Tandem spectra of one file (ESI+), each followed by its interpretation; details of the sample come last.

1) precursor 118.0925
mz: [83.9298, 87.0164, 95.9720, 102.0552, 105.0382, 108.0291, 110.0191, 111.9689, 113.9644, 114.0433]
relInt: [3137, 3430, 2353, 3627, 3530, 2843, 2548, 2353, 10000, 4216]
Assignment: Unknown. Elutes at 17.5 min.

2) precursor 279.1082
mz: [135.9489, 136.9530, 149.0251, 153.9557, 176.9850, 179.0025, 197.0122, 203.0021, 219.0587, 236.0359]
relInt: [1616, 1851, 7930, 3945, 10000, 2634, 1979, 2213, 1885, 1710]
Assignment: Likely metal adduct ion. Elutes at 19.3 min.

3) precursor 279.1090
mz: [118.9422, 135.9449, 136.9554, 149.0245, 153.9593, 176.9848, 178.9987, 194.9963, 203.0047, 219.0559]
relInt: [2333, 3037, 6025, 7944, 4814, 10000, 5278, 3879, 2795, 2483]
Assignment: Likely metal adduct ion. Elutes at 18.2 min.

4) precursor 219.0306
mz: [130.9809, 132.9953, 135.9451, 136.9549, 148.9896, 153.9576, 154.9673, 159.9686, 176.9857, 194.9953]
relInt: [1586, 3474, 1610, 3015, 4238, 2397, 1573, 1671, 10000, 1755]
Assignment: Likely inorganic or metal-containing ion. Elutes at 17.8 min.

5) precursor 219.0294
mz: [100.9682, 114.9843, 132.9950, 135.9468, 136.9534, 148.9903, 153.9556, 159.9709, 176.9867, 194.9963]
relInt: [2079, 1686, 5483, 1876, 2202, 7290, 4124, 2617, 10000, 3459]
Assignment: Likely inorganic or metal-containing ion. A better scan would help confirm this. Elutes at 17.2 min.

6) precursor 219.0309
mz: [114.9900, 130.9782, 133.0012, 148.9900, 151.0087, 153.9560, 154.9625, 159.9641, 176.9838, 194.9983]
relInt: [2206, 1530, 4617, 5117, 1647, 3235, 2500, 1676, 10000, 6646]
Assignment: Likely inorganic or metal-containing ion. A better scan would help confirm this. Elutes at 18.8 min.

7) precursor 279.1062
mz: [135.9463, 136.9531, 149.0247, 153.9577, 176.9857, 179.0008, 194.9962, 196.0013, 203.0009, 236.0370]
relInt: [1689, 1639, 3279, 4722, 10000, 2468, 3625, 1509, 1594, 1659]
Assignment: Likely metal adduct ion. Elutes at 17.6 min.

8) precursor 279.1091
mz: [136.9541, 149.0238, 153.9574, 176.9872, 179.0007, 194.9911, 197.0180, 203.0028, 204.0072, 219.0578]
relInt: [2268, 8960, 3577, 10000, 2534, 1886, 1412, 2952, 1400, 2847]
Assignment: Likely metal adduct ion. Elutes at 18.7 min.

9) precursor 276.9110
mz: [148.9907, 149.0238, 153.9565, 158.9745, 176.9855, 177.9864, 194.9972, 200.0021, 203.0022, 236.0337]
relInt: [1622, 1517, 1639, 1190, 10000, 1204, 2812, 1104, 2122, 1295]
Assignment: Probably not a sample metabolite as such: iron adduct ion, FeC6H5O7S+. Elutes at 17.3 min.
